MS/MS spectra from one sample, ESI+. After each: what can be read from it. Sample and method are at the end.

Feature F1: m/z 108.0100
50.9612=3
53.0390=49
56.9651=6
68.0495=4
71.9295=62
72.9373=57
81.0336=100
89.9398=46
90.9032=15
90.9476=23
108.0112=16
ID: Formula: undetermined. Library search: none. RT = 0.3 min

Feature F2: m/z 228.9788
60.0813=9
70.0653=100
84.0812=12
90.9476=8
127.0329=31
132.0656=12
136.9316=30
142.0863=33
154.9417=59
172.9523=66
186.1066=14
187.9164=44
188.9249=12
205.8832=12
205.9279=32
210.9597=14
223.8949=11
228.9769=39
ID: Likely inorganic or metal-containing ion. Confidence 0.80. RT = 0.3 min

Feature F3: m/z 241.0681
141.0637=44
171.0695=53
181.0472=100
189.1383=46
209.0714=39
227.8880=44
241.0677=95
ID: Tentatively triacetin, CC(=O)OCC(COC(C)=O)OC(C)=O (C9H14O6, [M+Na]+). RT = 2.6 min

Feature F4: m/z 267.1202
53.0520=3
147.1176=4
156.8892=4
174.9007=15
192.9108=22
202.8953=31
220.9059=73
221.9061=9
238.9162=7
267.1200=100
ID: Likely inorganic or metal-containing ion. Confidence 0.80. RT = 3.3 min

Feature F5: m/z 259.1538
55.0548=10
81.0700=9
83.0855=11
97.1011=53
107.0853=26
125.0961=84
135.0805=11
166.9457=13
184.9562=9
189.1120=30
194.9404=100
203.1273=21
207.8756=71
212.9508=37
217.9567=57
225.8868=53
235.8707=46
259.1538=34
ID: Ion formula C13H23O5+; adduct and structure open. A better scan would help confirm this. Some main peaks are unassigned, so the spectrum may be mixed. RT = 3.8 min

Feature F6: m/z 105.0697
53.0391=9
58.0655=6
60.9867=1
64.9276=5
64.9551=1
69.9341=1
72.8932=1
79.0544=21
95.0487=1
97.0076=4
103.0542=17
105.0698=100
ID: Ion formula C8H9+; adduct and structure open. RT = 3.9 min

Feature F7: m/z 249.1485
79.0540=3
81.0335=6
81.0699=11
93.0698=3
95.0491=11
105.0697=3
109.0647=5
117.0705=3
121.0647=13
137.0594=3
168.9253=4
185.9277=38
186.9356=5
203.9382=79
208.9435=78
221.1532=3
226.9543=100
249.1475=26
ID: Ion formula probably C15H21O3+. A better scan would help confirm this. Some main peaks are unassigned, so the spectrum may be mixed. RT = 4.0 min

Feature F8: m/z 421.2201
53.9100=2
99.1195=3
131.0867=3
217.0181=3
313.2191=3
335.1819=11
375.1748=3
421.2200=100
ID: Ion formula probably C21H34NaO7+. A better scan would help confirm this. RT = 4.5 min

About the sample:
Organism: Mus musculus
Instrument: Q Exactive
Study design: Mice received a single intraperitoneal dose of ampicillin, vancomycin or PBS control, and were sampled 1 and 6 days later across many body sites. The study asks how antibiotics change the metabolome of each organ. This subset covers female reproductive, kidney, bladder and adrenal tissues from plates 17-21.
Sex: female
Method: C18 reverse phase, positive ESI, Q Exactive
Extract: methanol-water (1:1)
Study: ABX 3D Mouse Plates 17-21
MassIVE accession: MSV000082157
